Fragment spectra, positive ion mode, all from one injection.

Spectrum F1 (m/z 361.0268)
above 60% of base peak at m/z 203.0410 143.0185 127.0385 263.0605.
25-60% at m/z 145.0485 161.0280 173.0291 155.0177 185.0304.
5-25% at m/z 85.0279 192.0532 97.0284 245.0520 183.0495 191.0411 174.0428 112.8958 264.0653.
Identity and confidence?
Low-mass fragments fit 97.0284 C5H5O2+, 85.0279 C4H5O2+. Ranked ion formulas (unconfirmed): C13H10N2NaO9+ (score 0.31, explains 84%). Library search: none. Elutes at 0.2 min.

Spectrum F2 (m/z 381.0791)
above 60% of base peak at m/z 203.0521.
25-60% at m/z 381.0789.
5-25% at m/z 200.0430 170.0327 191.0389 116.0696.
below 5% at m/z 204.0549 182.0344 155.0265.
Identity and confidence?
Composition C15H18NaO10+; not identified further. A better scan would help confirm this. Estimated probability 0.90. Elutes at 0.3 min.
Peaks: m/z 200.0430 C10H9NaO3+•; m/z 203.0521 C6H12NaO6+; m/z 381.0789 C15H18NaO10+ (precursor)

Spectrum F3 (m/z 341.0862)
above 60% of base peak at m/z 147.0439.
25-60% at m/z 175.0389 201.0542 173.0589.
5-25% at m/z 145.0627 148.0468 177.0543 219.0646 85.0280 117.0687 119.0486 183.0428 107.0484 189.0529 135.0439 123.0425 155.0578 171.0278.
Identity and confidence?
Likely formula C15H16O9 ([M+H]+, ion C15H17O9+). Estimated probability 0.72. Elutes at 0.9 min.
Peaks: m/z 85.0280 C4H5O2+; m/z 107.0484 C7H7O+; m/z 117.0687 C9H9+; m/z 119.0486 C8H7O+; m/z 135.0439 C8H7O2+; m/z 147.0439 C9H7O2+; m/z 171.0278 C7H7O5+; m/z 173.0589 C11H9O2+; m/z 175.0389 C10H7O3+; m/z 177.0543 C10H9O3+; m/z 183.0428 C12H7O2+; m/z 189.0529 C11H9O3+; m/z 201.0542 C12H9O3+; m/z 219.0646 C12H11O4+

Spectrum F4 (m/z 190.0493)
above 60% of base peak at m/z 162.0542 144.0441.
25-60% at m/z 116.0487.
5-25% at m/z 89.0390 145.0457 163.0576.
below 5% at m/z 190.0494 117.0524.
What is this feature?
[M+H]+ of C10H7NO3, probably Kynurenic acid, O=C(O)c1cc(=O)c2ccccc2[nH]1. Class: Quinolines and derivatives. Estimated probability 0.78. Elutes at 1.4 min.
Peaks: m/z 89.0390 C7H5+; m/z 116.0487 C8H6N+ (C2H2O3 lost); m/z 144.0441 C9H6NO+ (CH2O2 lost); m/z 162.0542 C9H8NO2+ (CO lost); m/z 190.0494 C10H8NO3+ (precursor)
Possible structures for C10H7NO3 [M+H]+ (probability): Kynurenic acid, O=C(O)c1cc(=O)c2ccccc2[nH]1 78%; 8-hydroxy-2-quinolinecarboxylic acid, O=C(O)c1ccc2cccc(O)c2n1 5%; not listed 17%

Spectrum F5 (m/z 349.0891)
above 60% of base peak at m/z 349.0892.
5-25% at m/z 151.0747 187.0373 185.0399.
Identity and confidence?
Composition C15H18NaO8+; not identified further. A better scan would help confirm this. Estimated probability 0.97. Elutes at 2.1 min.
Peaks: m/z 151.0747 C9H11O2+; m/z 187.0373 C11H7O3+; m/z 349.0892 C15H18NaO8+ (precursor)

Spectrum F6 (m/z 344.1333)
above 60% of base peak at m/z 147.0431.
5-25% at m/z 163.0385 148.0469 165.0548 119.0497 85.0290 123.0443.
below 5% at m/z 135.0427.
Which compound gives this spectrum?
[M+NH4]+ of C15H18O8; a weak lead is Coumaroyl Hexoside, O=C(C=Cc1ccc(O)cc1)OC1OC(CO)C(O)C(O)C1O or something close to it. Class: Cinnamic acids and derivatives. Estimated probability 0.56. Elutes at 2.1 min.
Peaks: m/z 85.0290 C4H5O2+; m/z 135.0427 C8H7O2+; m/z 147.0431 C9H7O2+; m/z 163.0385 C9H7O3+; m/z 165.0548 C9H9O3+
Possible structures for C15H18O8 [M+NH4]+ (probability): Coumaroyl Hexoside, O=C(C=Cc1ccc(O)cc1)OC1OC(CO)C(O)C(O)C1O 56%; O=C(C=Cc1ccccc1O)OC1OC(CO)C(O)C(O)C1O 5%; O=C(C=Cc1ccc(O)cc1)OCC1OC(O)C(O)C(O)C1O 4%; O=C(O)C=Cc1ccc(OC2OC(CO)C(O)C(O)C2O)cc1 4%; not listed 31%

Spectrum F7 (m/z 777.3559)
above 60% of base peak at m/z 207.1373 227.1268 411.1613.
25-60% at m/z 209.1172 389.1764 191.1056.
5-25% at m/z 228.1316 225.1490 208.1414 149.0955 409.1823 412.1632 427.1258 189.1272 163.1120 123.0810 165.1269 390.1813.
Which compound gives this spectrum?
Low-mass fragments fit 163.1120 C11H15O+. No confident formula. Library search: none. Elutes at 3.3 min.

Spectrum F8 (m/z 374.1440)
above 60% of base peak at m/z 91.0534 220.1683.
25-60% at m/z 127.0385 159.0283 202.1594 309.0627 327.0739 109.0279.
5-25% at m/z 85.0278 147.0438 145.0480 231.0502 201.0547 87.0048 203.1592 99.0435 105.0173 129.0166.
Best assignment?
Tentative composition C16H24NO9+. Estimated probability 0.78. Elutes at 3.6 min.
Peaks: m/z 85.0278 C4H5O2+; m/z 91.0534 C7H7+; m/z 99.0435 C5H7O2+; m/z 105.0173 C3H5O4+; m/z 109.0279 C6H5O2+; m/z 127.0385 C6H7O3+; m/z 145.0480 C6H9O4+; m/z 147.0438 C9H7O2+; m/z 159.0283 C6H7O5+; m/z 201.0547 C12H9O3+; m/z 231.0502 C9H11O7+

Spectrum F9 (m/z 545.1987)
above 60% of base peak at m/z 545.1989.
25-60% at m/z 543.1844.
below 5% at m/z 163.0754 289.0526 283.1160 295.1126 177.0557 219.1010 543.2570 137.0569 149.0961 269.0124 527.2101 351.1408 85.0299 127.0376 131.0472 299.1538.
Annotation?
Tentative composition C26H34NaO11+. A better scan would help confirm this. Elutes at 4.0 min.

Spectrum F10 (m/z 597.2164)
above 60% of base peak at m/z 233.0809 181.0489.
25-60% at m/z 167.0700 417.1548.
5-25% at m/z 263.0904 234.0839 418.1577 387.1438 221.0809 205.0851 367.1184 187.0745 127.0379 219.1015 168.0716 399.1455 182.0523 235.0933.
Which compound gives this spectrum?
[M+H]+ of C28H36O14; a weak lead is COc1cc(C(=O)C2COC(c3cc(OC)c(OC4OC(CO)C(O)C(O)C4O)c(OC)c3)C2CO)cc(OC)c1O or something close to it. Class: Lignan glycosides. Estimated probability 0.51. Elutes at 4.0 min.
Peaks: m/z 127.0379 C6H7O3+; m/z 167.0700 C9H11O3+; m/z 181.0489 C9H9O4+; m/z 187.0745 C12H11O2+; m/z 205.0851 C12H13O3+; m/z 219.1015 C13H15O3+; m/z 221.0809 C12H13O4+; m/z 233.0809 C13H13O4+; m/z 263.0904 C14H15O5+; m/z 387.1438 C21H23O7+; m/z 399.1455 C15H27O12+; m/z 417.1548 C22H25O8+

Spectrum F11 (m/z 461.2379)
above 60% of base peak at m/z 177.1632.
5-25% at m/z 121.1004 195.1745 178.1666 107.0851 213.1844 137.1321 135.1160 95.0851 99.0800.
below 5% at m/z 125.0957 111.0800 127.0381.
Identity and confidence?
Likely formula C22H36O10 ([M+H]+, ion C22H37O10+). Estimated probability 0.75. Elutes at 4.2 min.
Peaks: m/z 95.0851 C7H11+; m/z 99.0800 C6H11O+; m/z 107.0851 C8H11+; m/z 111.0800 C7H11O+; m/z 121.1004 C9H13+; m/z 125.0957 C8H13O+; m/z 127.0381 C6H7O3+; m/z 135.1160 C10H15+; m/z 137.1321 C10H17+; m/z 177.1632 C13H21+; m/z 195.1745 C13H23O+; m/z 213.1844 C13H25O2+

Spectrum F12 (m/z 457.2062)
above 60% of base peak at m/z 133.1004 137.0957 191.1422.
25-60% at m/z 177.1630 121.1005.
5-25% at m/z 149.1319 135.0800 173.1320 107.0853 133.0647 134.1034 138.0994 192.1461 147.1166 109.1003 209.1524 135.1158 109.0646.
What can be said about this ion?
Likely formula C22H32O10 ([M+H]+, ion C22H33O10+). Estimated probability 0.80. Elutes at 4.3 min.
Peaks: m/z 107.0853 C8H11+; m/z 109.0646 C7H9O+; m/z 109.1003 C8H13+; m/z 121.1005 C9H13+; m/z 133.0647 C9H9O+; m/z 133.1004 C10H13+; m/z 135.0800 C9H11O+; m/z 135.1158 C10H15+; m/z 137.0957 C9H13O+; m/z 147.1166 C11H15+; m/z 149.1319 C11H17+; m/z 173.1320 C13H17+; m/z 177.1630 C13H21+; m/z 191.1422 C13H19O+; m/z 209.1524 C13H21O2+
Possible structures for C22H32O10 [M+H]+ (probability): CC1=CC(=O)CC(C)(C)C1C=CC(C)OC1OC(COC(=O)CC(=O)O)C(O)C(O)C1O (in silico) 22%; not listed 78%

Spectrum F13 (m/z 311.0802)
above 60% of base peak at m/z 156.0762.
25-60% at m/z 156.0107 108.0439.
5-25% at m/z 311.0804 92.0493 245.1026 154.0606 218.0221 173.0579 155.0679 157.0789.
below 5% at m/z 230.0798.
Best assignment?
[M+H]+ of C12H14N4O4S, probably Sulfadimethoxine, COc1cc(NS(=O)(=O)c2ccc(N)cc2)nc(OC)n1. Class: Benzene and substituted derivatives. Estimated probability 0.79. Elutes at 4.3 min.
Peaks: m/z 92.0493 C6H6N+ from *c1ccc(N)cc1; m/z 108.0439 C6H6NO+; m/z 154.0606 C6H8N3O2+ from *Nc1cc(OC)nc(OC)n1; m/z 156.0107 C6H6NO2S+ from *S(=O)(=O)c1ccc(N)cc1; m/z 156.0762 C6H10N3O2+ from *Nc1cc(OC)nc(OC)n1; m/z 218.0221 C6H8N3O4S+ from *S(=O)(=O)Nc1cc(OC)nc(OC)n1; m/z 245.1026 C12H13N4O2+ (H2O2S lost); m/z 311.0804 C12H15N4O4S+ (precursor)
Possible structures for C12H14N4O4S [M+H]+ (probability): Sulfadimethoxine, COc1cc(NS(=O)(=O)c2ccc(N)cc2)nc(OC)n1 79%; sulphamoprine, COc1cc(OC)nc(NS(=O)(=O)c2ccc(N)cc2)n1 9%; Sulfadoxine, COc1ncnc(NS(=O)(=O)c2ccc(N)cc2)c1OC 5%; not listed 7%

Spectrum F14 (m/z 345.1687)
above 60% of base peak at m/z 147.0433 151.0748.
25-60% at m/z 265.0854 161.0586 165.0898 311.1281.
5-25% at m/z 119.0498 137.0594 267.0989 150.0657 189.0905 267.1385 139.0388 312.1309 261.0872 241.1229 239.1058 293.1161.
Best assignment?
Likely formula C20H24O5 ([M+H]+, ion C20H25O5+). Estimated probability 0.87. Elutes at 4.4 min.
Peaks: m/z 139.0388 C7H7O3+; m/z 147.0433 C9H7O2+; m/z 151.0748 C9H11O2+; m/z 161.0586 C10H9O2+; m/z 165.0898 C10H13O2+; m/z 189.0905 C12H13O2+; m/z 239.1058 C16H15O2+; m/z 265.0854 C17H13O3+ (C3H12O2 lost); m/z 267.0989 C17H15O3+ (C3H10O2 lost); m/z 267.1385 C18H19O2+ (C2H6O3 lost); m/z 293.1161 C19H17O3+ (CH8O2 lost); m/z 311.1281 C19H19O4+ (CH6O lost)
Possible structures for C20H24O5 [M+H]+ (probability): COc1ccc(C2Cc3cc(CCCO)cc(OC)c3O2)cc1OC 25%; C=CCC12CC=CC(=O)C1(O)OC(c1ccc(OC)c(OC)c1)C2C 8%; not listed 67%

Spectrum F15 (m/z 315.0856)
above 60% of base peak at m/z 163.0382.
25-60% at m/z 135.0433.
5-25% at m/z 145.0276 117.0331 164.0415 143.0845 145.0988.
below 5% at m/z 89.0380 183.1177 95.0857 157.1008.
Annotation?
Likely formula C17H14O6 ([M+H]+, ion C17H15O6+). Estimated probability 0.78. Elutes at 4.9 min.
Peaks: m/z 89.0380 C7H5+; m/z 117.0331 C8H5O+; m/z 135.0433 C8H7O2+; m/z 143.0845 C11H11+; m/z 145.0276 C9H5O2+; m/z 163.0382 C9H7O3+
Possible structures for C17H14O6 [M+H]+ (probability): 3,4-Dihydroxycinnamoyl-(Z)-2-(3,4-dihydroxyphenyl)ethenol, O=C(C=Cc1ccc(O)c(O)c1)OC=Cc1ccc(O)c(O)c1 27%; O=C(C=Cc1ccc(O)c(O)c1)Cc1ccc(O)cc1C(=O)O 6%; O=C(C=Cc1ccc(O)c(O)c1)OC=Cc1cc(O)cc(O)c1 4%; not listed 63%

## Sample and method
Species named by the depositors: Homo sapiens
Instrument: maXis
Method: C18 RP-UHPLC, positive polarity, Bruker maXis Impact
Extract: ethanol
Material: oregano
Project: CIAO C18-LC-MS/MS Positive Polarity
